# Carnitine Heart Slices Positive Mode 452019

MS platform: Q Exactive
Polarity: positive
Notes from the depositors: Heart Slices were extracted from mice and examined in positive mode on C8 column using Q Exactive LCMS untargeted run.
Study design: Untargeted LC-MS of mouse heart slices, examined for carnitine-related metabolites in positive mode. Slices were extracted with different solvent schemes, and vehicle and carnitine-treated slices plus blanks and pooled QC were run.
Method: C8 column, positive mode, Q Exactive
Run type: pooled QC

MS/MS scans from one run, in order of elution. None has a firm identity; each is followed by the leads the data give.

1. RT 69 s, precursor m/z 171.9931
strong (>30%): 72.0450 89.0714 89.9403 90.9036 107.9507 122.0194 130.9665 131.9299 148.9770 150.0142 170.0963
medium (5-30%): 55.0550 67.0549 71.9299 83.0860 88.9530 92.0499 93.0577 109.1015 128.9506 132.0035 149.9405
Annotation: Likely inorganic or metal-containing ion. A better scan would help confirm this. Confidence 0.78.

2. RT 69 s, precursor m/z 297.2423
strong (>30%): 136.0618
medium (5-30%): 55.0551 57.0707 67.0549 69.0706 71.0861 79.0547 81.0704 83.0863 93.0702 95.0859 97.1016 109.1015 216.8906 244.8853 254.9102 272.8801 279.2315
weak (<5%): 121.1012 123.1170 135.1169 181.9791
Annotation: Composition C18H33O3+; not identified further. Much of the strong signal is not assigned to this ion.

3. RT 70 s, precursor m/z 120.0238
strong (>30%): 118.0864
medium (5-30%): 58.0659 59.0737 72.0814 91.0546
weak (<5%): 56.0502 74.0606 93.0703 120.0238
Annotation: Unknown.

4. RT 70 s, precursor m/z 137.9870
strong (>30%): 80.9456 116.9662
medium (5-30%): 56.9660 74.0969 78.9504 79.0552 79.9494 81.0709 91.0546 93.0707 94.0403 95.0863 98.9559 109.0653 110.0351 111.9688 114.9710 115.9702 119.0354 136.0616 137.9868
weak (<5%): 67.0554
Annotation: Likely inorganic or metal-containing ion. A better scan would help confirm this. Confidence 0.78.

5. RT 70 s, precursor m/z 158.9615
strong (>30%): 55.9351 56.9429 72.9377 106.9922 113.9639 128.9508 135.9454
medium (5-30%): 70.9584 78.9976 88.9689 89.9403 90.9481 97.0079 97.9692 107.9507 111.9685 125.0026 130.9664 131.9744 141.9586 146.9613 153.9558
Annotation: Likely inorganic or metal-containing ion. Confidence 0.80.

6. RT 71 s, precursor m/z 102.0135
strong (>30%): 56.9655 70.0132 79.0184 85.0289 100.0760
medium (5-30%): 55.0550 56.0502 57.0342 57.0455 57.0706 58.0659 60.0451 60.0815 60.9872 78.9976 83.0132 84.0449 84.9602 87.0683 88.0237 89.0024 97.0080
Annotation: By mass alone: 57.0342 C3H5O+.

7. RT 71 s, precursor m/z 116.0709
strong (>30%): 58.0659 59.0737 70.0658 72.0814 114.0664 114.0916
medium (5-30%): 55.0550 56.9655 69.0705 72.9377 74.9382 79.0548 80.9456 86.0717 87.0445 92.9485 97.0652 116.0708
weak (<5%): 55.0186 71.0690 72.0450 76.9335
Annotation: [M+H]+ of C5H9NO2; best candidate, uncertain: Proline, O=C(O)C1CCCN1. Confidence 0.51.
Annotated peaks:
  55.0186: C3H3O+
  55.0550: C4H7+
  58.0659: C3H8N+
  70.0658: C4H8N+
  72.0450: C3H6NO+
  72.0814: C4H10N+
  87.0445: C4H7O2+
  116.0708: C5H10NO2+ (precursor)
Structure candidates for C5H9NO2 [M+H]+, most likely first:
  Proline, O=C(O)C1CCCN1: 51%
  Allylglycine, C=CCC(N)C(=O)O: 7%
  other: 42%

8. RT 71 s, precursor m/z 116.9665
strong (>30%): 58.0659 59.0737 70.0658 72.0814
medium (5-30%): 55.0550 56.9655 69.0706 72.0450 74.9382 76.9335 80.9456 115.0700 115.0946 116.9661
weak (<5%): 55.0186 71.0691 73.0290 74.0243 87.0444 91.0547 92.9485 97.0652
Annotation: Not annotated.

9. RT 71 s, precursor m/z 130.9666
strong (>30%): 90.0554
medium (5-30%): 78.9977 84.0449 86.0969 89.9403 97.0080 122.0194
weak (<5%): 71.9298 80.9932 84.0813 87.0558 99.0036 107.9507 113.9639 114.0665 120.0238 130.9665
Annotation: Likely iron adduct ion: FeC2H5NO2+. A better scan would help confirm this. Confidence 0.95.

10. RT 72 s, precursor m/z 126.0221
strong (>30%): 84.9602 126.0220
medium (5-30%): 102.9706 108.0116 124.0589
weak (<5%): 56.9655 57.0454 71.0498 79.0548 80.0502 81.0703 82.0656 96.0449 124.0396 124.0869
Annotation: Composition C2H8NO3S+; not identified further. Much of the strong signal is not assigned to this ion.

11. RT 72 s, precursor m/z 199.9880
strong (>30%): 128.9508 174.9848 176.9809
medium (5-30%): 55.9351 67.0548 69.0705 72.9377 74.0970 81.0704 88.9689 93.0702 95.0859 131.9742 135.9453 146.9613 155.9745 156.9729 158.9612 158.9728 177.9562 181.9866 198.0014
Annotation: Likely inorganic or metal-containing ion. Confidence 0.80.

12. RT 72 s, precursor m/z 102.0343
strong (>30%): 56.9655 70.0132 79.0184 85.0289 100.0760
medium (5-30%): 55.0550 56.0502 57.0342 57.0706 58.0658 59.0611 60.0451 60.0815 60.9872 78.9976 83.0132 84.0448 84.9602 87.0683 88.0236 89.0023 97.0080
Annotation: No confident match or formula.

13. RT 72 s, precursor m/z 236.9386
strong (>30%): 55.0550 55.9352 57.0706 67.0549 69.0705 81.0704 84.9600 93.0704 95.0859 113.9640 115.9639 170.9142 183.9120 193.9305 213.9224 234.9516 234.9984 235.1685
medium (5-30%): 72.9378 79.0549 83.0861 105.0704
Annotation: Likely inorganic or metal-containing ion. A better scan would help confirm this. Confidence 0.78.

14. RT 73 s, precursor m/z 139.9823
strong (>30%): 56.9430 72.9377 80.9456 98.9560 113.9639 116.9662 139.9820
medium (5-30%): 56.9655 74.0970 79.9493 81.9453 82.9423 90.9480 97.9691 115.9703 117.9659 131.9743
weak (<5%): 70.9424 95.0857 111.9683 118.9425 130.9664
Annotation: Likely inorganic or metal-containing ion. Confidence 0.80.

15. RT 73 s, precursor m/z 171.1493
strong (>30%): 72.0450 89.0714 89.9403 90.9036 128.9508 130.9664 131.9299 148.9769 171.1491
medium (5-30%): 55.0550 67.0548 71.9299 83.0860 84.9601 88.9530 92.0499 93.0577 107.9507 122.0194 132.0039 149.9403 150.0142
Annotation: Ion formula probably C9H19N2O+. A better scan would help confirm this. Much of the strong signal is not assigned to this ion.
